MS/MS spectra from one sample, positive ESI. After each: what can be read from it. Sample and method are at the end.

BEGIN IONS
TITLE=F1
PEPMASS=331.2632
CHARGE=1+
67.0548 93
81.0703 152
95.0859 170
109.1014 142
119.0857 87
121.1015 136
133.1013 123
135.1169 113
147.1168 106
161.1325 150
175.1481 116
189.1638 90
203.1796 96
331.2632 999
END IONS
A weak lead: FA 22:4;O, C22H36O3, [M+H-H2O]+. tR 23.9 min.
Peak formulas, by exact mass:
331.2632 C22H35O2+ precursor
203.1796 C15H23+ (C7H12O2 lost)
189.1638 C14H21+ (C8H14O2 lost)
175.1481 C13H19+ (C9H16O2 lost)
161.1325 C12H17+ (C10H18O2 lost)
147.1168 C11H15+ (C11H20O2 lost)
135.1169 C10H15+ (C12H20O2 lost)
133.1013 C10H13+ (C12H22O2 lost)
121.1015 C9H13+
119.0857 C9H11+
109.1014 C8H13+
95.0859 C7H11+
81.0703 C6H9+
67.0548 C5H7+

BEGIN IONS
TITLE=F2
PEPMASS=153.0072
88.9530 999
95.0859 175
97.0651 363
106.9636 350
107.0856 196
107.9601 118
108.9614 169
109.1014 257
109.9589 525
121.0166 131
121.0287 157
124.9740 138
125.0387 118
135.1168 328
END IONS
No formula scored well. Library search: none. tR 23.9 min.

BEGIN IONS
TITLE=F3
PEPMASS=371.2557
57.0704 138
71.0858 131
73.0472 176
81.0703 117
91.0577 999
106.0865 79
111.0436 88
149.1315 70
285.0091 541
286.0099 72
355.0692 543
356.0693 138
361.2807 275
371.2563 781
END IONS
Composition C22H36NaO3+; not identified further. Another ion of the same compound would help confirm this. tR 23.9 min.

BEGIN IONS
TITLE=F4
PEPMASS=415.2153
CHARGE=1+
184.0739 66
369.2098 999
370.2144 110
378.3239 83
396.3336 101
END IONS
Mass differences fit CH2O2 to 369.2098. Ranked ion formulas (unconfirmed): C24H32ClN2O2+ 0.09. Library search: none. tR 23.9 min.

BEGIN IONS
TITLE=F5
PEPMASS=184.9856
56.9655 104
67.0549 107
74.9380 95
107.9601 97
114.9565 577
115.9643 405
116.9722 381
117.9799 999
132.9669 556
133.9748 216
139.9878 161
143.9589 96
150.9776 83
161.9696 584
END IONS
Reads as inorganic or metal-containing ion. tR 23.9 min.

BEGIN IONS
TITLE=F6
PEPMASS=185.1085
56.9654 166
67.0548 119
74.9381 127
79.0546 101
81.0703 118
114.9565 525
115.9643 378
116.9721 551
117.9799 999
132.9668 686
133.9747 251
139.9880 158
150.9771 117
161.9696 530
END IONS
Fragments with one fitting formula: 81.0703 C6H9+, 79.0546 C6H7+, 67.0548 C5H7+. No formula scored well. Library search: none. tR 23.9 min.

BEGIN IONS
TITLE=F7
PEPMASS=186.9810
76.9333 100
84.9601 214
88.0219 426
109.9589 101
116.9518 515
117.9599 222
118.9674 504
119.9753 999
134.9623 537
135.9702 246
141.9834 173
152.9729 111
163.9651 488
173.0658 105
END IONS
Reads as inorganic or metal-containing ion. tR 23.9 min.

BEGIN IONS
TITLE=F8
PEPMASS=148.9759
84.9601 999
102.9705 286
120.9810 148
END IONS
Mass differences fit CO to 120.9810, CH2O2 to 102.9705, CH2O2 + H2O to 84.9601. No formula scored well. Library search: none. tR 23.9 min.

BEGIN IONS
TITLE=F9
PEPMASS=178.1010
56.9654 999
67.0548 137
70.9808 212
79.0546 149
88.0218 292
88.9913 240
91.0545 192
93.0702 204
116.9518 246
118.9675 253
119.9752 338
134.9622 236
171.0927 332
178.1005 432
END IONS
No formula scored well. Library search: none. tR 24.0 min.

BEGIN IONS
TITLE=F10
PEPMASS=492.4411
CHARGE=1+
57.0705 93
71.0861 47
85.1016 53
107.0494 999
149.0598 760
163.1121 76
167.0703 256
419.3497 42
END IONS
Tentatively octadecyl 3-(3-tert-butyl-4-hydroxyphenyl)propanoate, CCCCCCCCCCCCCCCCCCOC(=O)CCc1ccc(O)c(C(C)(C)C)c1 or a related isomer (C31H54O3, [M+NH4]+). Likely class: Fatty Acyls. tR 24.0 min.
Structure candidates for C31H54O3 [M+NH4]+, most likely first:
octadecyl 3-(3-tert-butyl-4-hydroxyphenyl)propanoate, CCCCCCCCCCCCCCCCCCOC(=O)CCc1ccc(O)c(C(C)(C)C)c1 (0.41)
tetradecyl 3-(3,5-ditert-butyl-4-hydroxyphenyl)propanoate, CCCCCCCCCCCCCCOC(=O)CCc1cc(C(C)(C)C)c(O)c(C(C)(C)C)c1 (0.04)
not listed (0.55)
Peak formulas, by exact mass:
167.0703 C9H11O3+
163.1121 C11H15O+
149.0598 C9H9O2+
107.0494 C7H7O+
85.1016 C6H13+
71.0861 C5H11+
57.0705 C4H9+

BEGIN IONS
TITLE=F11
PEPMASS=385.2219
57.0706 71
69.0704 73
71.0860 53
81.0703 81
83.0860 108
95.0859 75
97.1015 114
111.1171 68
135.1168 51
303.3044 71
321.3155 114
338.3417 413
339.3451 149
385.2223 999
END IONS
Fragments with one fitting formula: 135.1168 C10H15+, 111.1171 C8H15+, 97.1015 C7H13+, 95.0859 C7H11+, 83.0860 C6H11+, 81.0703 C6H9+, 71.0860 C5H11+, 69.0704 C5H9+, 57.0706 C4H9+. No formula scored well. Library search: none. tR 24.0 min.

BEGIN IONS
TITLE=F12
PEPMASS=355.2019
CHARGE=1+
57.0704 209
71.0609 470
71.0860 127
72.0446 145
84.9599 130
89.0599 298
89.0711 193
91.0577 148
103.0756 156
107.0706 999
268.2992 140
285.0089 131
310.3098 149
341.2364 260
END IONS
Ion formula probably C21H32KO2+. Another ion of the same compound would help confirm this. Some main peaks are unassigned, so the spectrum may be mixed. tR 24.0 min.

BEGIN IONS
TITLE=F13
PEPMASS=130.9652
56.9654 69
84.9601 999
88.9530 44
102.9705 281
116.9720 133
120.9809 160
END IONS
Reads as inorganic or metal-containing ion. tR 24.0 min.

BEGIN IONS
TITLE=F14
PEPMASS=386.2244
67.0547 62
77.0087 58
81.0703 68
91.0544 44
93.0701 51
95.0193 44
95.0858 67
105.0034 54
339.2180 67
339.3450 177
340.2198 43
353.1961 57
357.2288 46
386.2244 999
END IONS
Mass differences fit CH2O2 to 340.2198. Fragments with one fitting formula: 95.0858 C7H11+, 93.0701 C7H9+, 91.0544 C7H7+, 81.0703 C6H9+, 67.0547 C5H7+. Often a marker: 91.0544 (benzyl or tropylium); isomers are possible. No formula scored well. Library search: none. tR 24.0 min.

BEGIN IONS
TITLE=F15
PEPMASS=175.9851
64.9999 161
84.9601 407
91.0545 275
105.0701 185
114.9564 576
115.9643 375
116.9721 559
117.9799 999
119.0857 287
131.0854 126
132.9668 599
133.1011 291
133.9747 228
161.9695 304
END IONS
Reads as inorganic or metal-containing ion. tR 24.0 min.

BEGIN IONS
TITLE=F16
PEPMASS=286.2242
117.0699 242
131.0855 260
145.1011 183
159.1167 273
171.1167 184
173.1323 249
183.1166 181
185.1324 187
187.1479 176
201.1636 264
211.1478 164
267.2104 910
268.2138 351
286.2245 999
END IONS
A weak lead: FA 20:5, C20H30O2, [M+H-H2O]+. What was isolated is the M+1 isotope of that ion. tR 24.0 min.

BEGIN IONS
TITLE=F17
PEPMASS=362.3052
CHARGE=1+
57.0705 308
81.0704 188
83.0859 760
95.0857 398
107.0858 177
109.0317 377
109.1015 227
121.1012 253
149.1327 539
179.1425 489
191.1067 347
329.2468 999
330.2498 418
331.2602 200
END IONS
Ion formula probably C23H40NO2+. This spectrum alone may not be enough to confirm it. tR 24.0 min.
Structure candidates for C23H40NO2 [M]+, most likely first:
C[N+](C)(CCCCCCCCCCCCCC(=O)O)Cc1ccccc1 (0.41)
not listed (0.59)
Peak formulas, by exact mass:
191.1067 C12H15O2+ (C11H25N lost)
179.1425 C12H19O+ (C11H21NO lost)
149.1327 C11H17+
121.1012 C9H13+
109.1015 C8H13+
107.0858 C8H11+
95.0857 C7H11+
83.0859 C6H11+
81.0704 C6H9+
57.0705 C4H9+

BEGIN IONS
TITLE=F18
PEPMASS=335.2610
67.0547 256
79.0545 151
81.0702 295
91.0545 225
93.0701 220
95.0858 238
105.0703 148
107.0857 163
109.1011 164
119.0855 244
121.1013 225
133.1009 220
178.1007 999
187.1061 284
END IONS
Fragments with one fitting formula: 133.1009 C10H13+, 121.1013 C9H13+, 119.0855 C9H11+, 109.1011 C8H13+, 107.0857 C8H11+, 105.0703 C8H9+, 95.0858 C7H11+, 93.0701 C7H9+, 91.0545 C7H7+, 81.0702 C6H9+, 79.0545 C6H7+, 67.0547 C5H7+. Often a marker: 91.0545 (benzyl or tropylium); isomers are possible. No formula scored well. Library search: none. tR 24.0 min.

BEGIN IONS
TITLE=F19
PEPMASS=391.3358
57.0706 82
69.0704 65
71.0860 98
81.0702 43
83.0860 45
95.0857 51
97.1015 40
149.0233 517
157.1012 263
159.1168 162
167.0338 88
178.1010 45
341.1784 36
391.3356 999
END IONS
Composition C29H43+; not identified further. Another ion of the same compound would help confirm this. tR 24.0 min.
Peak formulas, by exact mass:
391.3356 C29H43+ precursor
159.1168 C12H15+
157.1012 C12H13+
97.1015 C7H13+
95.0857 C7H11+
83.0860 C6H11+
81.0702 C6H9+
71.0860 C5H11+
69.0704 C5H9+
57.0706 C4H9+

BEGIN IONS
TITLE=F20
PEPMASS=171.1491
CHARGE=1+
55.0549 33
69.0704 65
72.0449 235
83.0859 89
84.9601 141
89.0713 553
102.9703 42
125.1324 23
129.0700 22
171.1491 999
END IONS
[M+H]+ of C9H18N2O; best candidate, uncertain: 3-Cyclohexyl-1,1-dimethylurea, CN(C)C(=O)NC1CCCCC1. tR 24.0 min.
Structure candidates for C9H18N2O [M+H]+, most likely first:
3-Cyclohexyl-1,1-dimethylurea, CN(C)C(=O)NC1CCCCC1 (0.62)
not listed (0.38)
Peak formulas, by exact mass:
171.1491 C9H19N2O+ precursor
89.0713 C3H9N2O+ (C6H10 lost)
83.0859 C6H11+ (C3H8N2O lost)
72.0449 C3H6NO+ (C6H13N lost)
69.0704 C5H9+ (C4H10N2O lost)
55.0549 C4H7+ (C5H12N2O lost)

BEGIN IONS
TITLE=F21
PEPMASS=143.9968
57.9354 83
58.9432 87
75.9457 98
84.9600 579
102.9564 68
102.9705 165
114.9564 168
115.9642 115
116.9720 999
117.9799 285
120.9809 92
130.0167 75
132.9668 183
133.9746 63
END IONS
Reads as inorganic or metal-containing ion. tR 24.0 min.

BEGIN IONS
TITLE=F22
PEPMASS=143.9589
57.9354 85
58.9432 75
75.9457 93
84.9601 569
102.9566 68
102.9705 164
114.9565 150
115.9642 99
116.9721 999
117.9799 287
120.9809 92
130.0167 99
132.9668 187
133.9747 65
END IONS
Reads as inorganic or metal-containing ion. tR 24.0 min.

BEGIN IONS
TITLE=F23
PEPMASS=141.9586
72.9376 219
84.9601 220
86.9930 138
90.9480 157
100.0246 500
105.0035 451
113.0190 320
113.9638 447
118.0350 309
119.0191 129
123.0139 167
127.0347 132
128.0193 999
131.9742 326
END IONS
Likely iron adduct ion: FeC3H4NO2+. tR 24.1 min.

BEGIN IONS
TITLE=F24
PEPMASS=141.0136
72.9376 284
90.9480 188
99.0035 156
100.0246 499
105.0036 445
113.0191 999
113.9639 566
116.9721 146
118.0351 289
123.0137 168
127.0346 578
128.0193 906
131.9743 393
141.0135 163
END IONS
Reads as inorganic or metal-containing ion. This scan alone may not settle the call. tR 24.1 min.

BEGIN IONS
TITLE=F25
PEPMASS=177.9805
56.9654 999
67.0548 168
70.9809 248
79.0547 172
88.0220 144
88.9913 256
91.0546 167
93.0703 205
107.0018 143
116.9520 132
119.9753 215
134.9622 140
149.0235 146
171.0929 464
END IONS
Reads as inorganic or metal-containing ion. This scan alone may not settle the call. tR 24.1 min.

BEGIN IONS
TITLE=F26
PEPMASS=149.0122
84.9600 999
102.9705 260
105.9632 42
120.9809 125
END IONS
Likely calcium adduct ion: CaC3H9O4+. tR 24.1 min.

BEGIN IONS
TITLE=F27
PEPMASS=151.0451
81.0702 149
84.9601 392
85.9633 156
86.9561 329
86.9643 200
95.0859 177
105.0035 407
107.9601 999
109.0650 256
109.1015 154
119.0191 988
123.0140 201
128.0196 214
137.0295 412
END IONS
Mass differences fit C2H4 to 123.0140, CH4O to 119.0191, C2H6O to 105.0035. No formula scored well. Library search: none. tR 24.1 min.

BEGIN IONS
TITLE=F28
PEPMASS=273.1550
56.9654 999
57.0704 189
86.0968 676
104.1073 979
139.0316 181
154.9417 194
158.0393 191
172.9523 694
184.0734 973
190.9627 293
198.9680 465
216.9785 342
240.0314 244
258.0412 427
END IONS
Fragments with one fitting formula: 104.1073 C5H14NO+, 86.0968 C5H12N+, 57.0704 C4H9+. Often a marker: 104.1073 (choline); isomers are possible. No formula scored well. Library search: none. tR 24.1 min.

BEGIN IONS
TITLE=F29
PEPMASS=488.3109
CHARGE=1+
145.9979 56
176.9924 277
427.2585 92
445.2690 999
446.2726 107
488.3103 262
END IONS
Likely the lipid LPE O-18:1 (C23H48NO6P, [M+Na]+). tR 24.1 min.
Peak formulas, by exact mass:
488.3103 C23H48NNaO6P+ precursor
445.2690 C21H43NaO6P+ (C2H5N lost)
427.2585 C21H41NaO5P+ (C2H7NO lost)
176.9924 C3H7NaO5P+
145.9979 C2H6NNaO3P+

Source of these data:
Source: Pavona decussata
Mass spectrometer: ThermoTM Q-ExactiveTM mass spectrometer
Preparation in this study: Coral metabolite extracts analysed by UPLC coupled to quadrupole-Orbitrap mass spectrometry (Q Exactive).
Sample: material: coral
Dataset: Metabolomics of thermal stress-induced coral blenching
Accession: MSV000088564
